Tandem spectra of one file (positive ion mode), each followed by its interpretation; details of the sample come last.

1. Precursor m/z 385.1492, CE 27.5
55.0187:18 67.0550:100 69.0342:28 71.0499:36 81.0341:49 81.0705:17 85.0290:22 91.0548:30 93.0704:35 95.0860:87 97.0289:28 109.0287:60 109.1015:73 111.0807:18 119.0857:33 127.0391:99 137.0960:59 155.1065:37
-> Tentative composition C18H25O9+. Estimated probability 0.90.
Fragment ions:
- m/z 55.0187 C3H3O+
- m/z 67.0550 C5H7+
- m/z 69.0342 C4H5O+
- m/z 71.0499 C4H7O+
- m/z 81.0341 C5H5O+
- m/z 81.0705 C6H9+
- m/z 85.0290 C4H5O2+
- m/z 91.0548 C7H7+
- m/z 93.0704 C7H9+
- m/z 95.0860 C7H11+
- m/z 97.0289 C5H5O2+
- m/z 109.0287 C6H5O2+
- m/z 109.1015 C8H13+
- m/z 111.0807 C7H11O+
- m/z 119.0857 C9H11+
- m/z 127.0391 C6H7O3+
- m/z 137.0960 C9H13O+
- m/z 155.1065 C9H15O2+

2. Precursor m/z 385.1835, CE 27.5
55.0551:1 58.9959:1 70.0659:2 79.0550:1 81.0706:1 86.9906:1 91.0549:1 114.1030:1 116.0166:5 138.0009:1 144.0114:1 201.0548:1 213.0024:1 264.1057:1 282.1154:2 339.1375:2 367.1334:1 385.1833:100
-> Fragments with one fitting formula: 114.1030 C5H12N3+.

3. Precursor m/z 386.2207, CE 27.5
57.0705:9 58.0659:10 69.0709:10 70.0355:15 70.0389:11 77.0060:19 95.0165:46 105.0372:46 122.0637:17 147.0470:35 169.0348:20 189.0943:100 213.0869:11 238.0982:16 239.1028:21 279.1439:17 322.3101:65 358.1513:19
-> Unknown.

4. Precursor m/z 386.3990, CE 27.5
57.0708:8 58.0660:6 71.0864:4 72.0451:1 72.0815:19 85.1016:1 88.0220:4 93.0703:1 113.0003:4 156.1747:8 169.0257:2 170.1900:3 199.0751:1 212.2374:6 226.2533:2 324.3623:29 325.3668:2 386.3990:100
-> C24H52NO2+; most likely C24H51NO2 as [M+H]+. No structure assigned. Estimated probability 0.83.
Fragment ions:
- m/z 57.0708 C4H9+
- m/z 58.0660 C3H8N+
- m/z 71.0864 C5H11+
- m/z 72.0451 C3H6NO+
- m/z 72.0815 C4H10N+
- m/z 156.1747 C10H22N+
- m/z 170.1900 C11H24N+
- m/z 212.2374 C14H30N+
- m/z 226.2533 C15H32N+
- m/z 324.3623 C22H46N+
- m/z 386.3990 C24H52NO2+ (precursor)

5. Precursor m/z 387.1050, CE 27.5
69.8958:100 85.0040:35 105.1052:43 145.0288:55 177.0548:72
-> C18H20NaO8+; most likely C18H20O8 as [M+Na]+. No structure assigned. Estimated probability 0.71.
Fragment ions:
- m/z 145.0288 C9H5O2+
- m/z 177.0548 C10H9O3+

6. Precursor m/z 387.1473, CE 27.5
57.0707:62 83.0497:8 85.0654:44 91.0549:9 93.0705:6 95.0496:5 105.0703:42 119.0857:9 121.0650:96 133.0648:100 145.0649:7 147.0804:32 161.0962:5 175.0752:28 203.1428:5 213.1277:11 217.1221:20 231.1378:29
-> Fragments with one fitting formula: 121.0650 C8H9O+, 119.0857 C9H11+, 105.0703 C8H9+, 95.0496 C6H7O+, 93.0705 C7H9+, 91.0549 C7H7+, 85.0654 C5H9O+, 83.0497 C5H7O+.

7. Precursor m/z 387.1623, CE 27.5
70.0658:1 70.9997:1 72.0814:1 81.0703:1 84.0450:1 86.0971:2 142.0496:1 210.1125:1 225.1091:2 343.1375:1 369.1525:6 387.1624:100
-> Losses from the precursor: H2O to 369.1525, C6H10O5 to 225.1091. Fragments with one fitting formula: 142.0496 C6H8NO3+, 86.0971 C5H12N+, 84.0450 C4H6NO+, 81.0703 C6H9+, 72.0814 C4H10N+, 70.0658 C4H8N+. Often a marker: 86.0971 (leucine or isoleucine immonium), 70.0658 (proline immonium); isomers are possible.

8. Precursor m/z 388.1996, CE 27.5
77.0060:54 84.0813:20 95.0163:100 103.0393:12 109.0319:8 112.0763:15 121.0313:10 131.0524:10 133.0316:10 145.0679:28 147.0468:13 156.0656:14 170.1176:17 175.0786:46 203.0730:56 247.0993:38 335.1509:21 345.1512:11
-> Fragments with one fitting formula: 170.1176 C9H16NO2+, 156.0656 C7H10NO3+, 112.0763 C6H10NO+, 103.0393 C4H7O3+, 84.0813 C5H10N+. Often a marker: 84.0813 (lysine or pipecolate immonium); isomers are possible.

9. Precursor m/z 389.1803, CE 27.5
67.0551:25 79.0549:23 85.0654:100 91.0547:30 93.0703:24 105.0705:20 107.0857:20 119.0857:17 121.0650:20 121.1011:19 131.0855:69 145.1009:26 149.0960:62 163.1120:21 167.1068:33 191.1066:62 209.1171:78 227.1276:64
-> Losses from the precursor: C6H10O5 to 227.1276, C6H12O6 to 209.1171. Fragments with one fitting formula: 163.1120 C11H15O+, 149.0960 C10H13O+, 145.1009 C11H13+, 131.0855 C10H11+, 121.1011 C9H13+, 121.0650 C8H9O+, 119.0857 C9H11+, 107.0857 C8H11+, 105.0705 C8H9+, 93.0703 C7H9+, 91.0547 C7H7+, 85.0654 C5H9O+, 79.0549 C6H7+. Often a marker: 91.0547 (benzyl or tropylium); isomers are possible.

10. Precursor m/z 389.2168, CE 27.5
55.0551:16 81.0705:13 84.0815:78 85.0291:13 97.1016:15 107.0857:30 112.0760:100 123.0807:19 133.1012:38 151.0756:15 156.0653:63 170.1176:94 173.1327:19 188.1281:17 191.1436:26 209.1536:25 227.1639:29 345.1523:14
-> Losses from the precursor: C6H10O5 to 227.1639, C6H12O6 to 209.1536. Fragments with one fitting formula: 173.1327 C13H17+, 170.1176 C9H16NO2+, 156.0653 C7H10NO3+, 133.1012 C10H13+, 123.0807 C8H11O+, 112.0760 C6H10NO+, 107.0857 C8H11+, 97.1016 C7H13+, 85.0291 C4H5O2+, 81.0705 C6H9+.

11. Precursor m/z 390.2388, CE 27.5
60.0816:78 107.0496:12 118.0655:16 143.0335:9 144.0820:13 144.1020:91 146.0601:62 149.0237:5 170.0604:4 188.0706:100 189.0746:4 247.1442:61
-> Fragments with one fitting formula: 144.1020 C7H14NO2+, 118.0655 C8H8N+, 107.0496 C7H7O+.

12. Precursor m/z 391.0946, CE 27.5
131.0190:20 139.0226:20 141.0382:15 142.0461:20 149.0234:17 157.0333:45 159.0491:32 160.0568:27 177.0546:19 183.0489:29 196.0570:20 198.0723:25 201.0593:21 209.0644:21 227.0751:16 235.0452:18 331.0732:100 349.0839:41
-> Losses from the precursor: C2H2O to 349.0839, C2H4O2 to 331.0732.

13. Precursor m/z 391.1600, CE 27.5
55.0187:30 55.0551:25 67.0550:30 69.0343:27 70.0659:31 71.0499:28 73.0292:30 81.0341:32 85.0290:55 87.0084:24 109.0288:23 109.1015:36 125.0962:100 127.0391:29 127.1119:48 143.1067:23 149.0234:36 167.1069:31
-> Losses from the precursor: C12H20O10 to 67.0550. Fragments with one fitting formula: 143.1067 C8H15O2+, 127.1119 C8H15O+, 127.0391 C6H7O3+, 125.0962 C8H13O+, 109.1015 C8H13+, 109.0288 C6H5O2+, 85.0290 C4H5O2+, 81.0341 C5H5O+.

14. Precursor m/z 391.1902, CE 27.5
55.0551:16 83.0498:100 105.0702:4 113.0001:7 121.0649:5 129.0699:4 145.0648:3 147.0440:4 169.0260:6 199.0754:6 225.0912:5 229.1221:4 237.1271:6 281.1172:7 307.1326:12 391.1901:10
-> Formula candidates: C25H27O4+ 0.77; C17H31N2O6S+ 0.21. Assuming C25H27O4+: main product ions: 307.1326 C20H19O3+, 281.1172 C18H17O3+, 237.1271 C17H17O+, 229.1221 C15H17O2+, 225.0912 C15H13O2+, 199.0754 C13H11O2+, 121.0649 C8H9O+, 83.0498 C5H7O+, 55.0551 C4H7+.

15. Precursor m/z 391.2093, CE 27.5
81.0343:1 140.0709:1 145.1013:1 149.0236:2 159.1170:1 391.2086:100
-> C20H32NaO6+; most likely C20H32O6 as [M+Na]+. No structure assigned. Estimated probability 0.73.
Fragment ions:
- m/z 81.0343 C5H5O+
- m/z 145.1013 C11H13+
- m/z 149.0236 C8H5O3+
- m/z 159.1170 C12H15+
- m/z 391.2086 C20H32NaO6+ (precursor)

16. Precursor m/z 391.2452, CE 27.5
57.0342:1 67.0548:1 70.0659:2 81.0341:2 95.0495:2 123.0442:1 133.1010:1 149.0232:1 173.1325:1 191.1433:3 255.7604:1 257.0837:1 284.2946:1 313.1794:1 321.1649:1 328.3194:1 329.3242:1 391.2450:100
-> Fragments with one fitting formula: 173.1325 C13H17+, 133.1010 C10H13+, 123.0442 C7H7O2+, 95.0495 C6H7O+, 81.0341 C5H5O+, 67.0548 C5H7+.

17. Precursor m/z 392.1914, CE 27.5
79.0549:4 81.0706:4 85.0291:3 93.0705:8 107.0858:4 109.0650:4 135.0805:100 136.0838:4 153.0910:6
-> [M+NH4]+ of C17H26O9; a weak lead is CC(=O)OC1(C)CCC2C=COC(OC3OC(CO)C(O)C(O)C3O)C21 or something close to it. Class: Prenol lipids. Estimated probability 0.62.
Fragment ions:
- m/z 81.0706 C6H9+
- m/z 93.0705 C7H9+
- m/z 107.0858 C8H11+
- m/z 135.0805 C9H11O+
- m/z 153.0910 C9H13O2+
Ranked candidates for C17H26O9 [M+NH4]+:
- CC(=O)OC1(C)CCC2C=COC(OC3OC(CO)C(O)C(O)C3O)C21: 62%
- not listed: 38%

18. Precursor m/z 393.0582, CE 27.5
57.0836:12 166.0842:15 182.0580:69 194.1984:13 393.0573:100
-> Tentative composition C19H14NaO8+. Estimated probability 0.60.
Fragment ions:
- m/z 182.0580 C9H10O4+•
- m/z 393.0573 C19H14NaO8+ (precursor)
Ranked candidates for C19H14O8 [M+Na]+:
- flavodic acid, O=C(O)COc1cc(OCC(=O)O)c2c(=O)cc(-c3ccccc3)oc2c1: 14%
- not listed: 86%

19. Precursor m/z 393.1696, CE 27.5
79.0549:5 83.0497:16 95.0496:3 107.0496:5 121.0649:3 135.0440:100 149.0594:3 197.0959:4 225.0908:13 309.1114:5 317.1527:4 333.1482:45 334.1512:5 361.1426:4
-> C24H25O5+; most likely C24H24O5 as [M+H]+. No structure assigned. Estimated probability 0.71.
Fragment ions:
- m/z 79.0549 C6H7+
- m/z 83.0497 C5H7O+
- m/z 107.0496 C7H7O+
- m/z 135.0440 C8H7O2+
- m/z 197.0959 C14H13O+
- m/z 225.0908 C15H13O2+
- m/z 333.1482 C22H21O3+

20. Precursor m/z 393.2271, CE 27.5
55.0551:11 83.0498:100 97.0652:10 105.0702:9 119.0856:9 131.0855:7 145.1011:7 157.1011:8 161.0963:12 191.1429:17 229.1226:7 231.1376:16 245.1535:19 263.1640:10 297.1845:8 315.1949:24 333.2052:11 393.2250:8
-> C22H33O6+; most likely C22H32O6 as [M+H]+. No structure assigned. Estimated probability 0.75.
Fragment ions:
- m/z 55.0551 C4H7+
- m/z 83.0498 C5H7O+
- m/z 97.0652 C6H9O+
- m/z 105.0702 C8H9+
- m/z 119.0856 C9H11+
- m/z 131.0855 C10H11+
- m/z 145.1011 C11H13+
- m/z 157.1011 C12H13+
- m/z 161.0963 C11H13O+
- m/z 191.1429 C13H19O+
- m/z 229.1226 C15H17O2+
- m/z 231.1376 C15H19O2+
- m/z 245.1535 C16H21O2+
- m/z 263.1640 C16H23O3+
- m/z 297.1845 C20H25O2+
- m/z 315.1949 C20H27O3+
- m/z 393.2250 C22H33O6+ (precursor)
Ranked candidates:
- Forskolin, C=CC1(C)CC(=O)C2(O)C(C)(O1)C(OC(C)=O)C(O)C1C(C)(C)CCC(O)C12C as [M+H-H2O]+: 6%
- C=CC1(C)CC(=O)C2(O)C(C)(O1)C(OC(C)=O)C=C1C(C)(C)CCC(O)C12C as [M+H]+: 4%
- not listed: 90%

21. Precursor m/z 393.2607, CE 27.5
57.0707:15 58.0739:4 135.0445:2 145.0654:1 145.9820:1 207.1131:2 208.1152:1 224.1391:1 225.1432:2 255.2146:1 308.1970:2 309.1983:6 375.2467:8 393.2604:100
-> Tentative composition C21H38NaO5+.

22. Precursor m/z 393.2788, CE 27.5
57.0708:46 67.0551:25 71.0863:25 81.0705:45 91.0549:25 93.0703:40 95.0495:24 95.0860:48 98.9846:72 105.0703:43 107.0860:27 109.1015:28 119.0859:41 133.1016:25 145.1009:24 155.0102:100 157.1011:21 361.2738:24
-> Fragments with one fitting formula: 157.1011 C12H13+, 145.1009 C11H13+, 133.1016 C10H13+, 119.0859 C9H11+, 109.1015 C8H13+, 107.0860 C8H11+, 105.0703 C8H9+, 95.0860 C7H11+, 95.0495 C6H7O+, 93.0703 C7H9+, 91.0549 C7H7+, 81.0705 C6H9+. Often a marker: 91.0549 (benzyl or tropylium); isomers are possible.

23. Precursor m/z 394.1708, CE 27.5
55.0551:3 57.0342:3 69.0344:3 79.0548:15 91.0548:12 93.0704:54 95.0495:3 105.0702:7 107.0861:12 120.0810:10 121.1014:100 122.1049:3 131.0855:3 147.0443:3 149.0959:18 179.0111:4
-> Tentative composition C16H28NO10+. Estimated probability 0.51.
Fragment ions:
- m/z 79.0548 C6H7+
- m/z 91.0548 C7H7+
- m/z 93.0704 C7H9+
- m/z 105.0702 C8H9+
- m/z 107.0861 C8H11+
- m/z 121.1014 C9H13+
- m/z 149.0959 C10H13O+

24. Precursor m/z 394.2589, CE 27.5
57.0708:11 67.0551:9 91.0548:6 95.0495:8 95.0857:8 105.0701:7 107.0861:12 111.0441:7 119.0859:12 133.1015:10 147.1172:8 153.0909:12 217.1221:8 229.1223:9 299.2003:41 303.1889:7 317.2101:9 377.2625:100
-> C22H36NO5+; most likely C22H32O5 as [M+NH4]+. No structure assigned. Much of the strong signal is not assigned to this ion.

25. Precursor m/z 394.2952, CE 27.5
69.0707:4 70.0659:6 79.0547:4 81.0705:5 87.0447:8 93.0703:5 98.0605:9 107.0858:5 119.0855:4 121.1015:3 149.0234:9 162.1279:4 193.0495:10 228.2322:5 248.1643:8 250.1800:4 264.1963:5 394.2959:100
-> Tentative composition C23H40NO4+. Estimated probability 0.78.
Fragment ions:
- m/z 69.0707 C5H9+
- m/z 70.0659 C4H8N+
- m/z 79.0547 C6H7+
- m/z 81.0705 C6H9+
- m/z 87.0447 C4H7O2+
- m/z 93.0703 C7H9+
- m/z 98.0605 C5H8NO+
- m/z 107.0858 C8H11+
- m/z 119.0855 C9H11+
- m/z 121.1015 C9H13+
- m/z 149.0234 C8H5O3+
- m/z 162.1279 C11H16N+
- m/z 193.0495 C10H9O4+
- m/z 228.2322 C14H30NO+
- m/z 248.1643 C15H22NO2+
- m/z 250.1800 C15H24NO2+
- m/z 264.1963 C16H26NO2+
- m/z 394.2959 C23H40NO4+ (precursor)

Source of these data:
Study organism: Leonurus japonicus
Instrument: Q Exactive
Data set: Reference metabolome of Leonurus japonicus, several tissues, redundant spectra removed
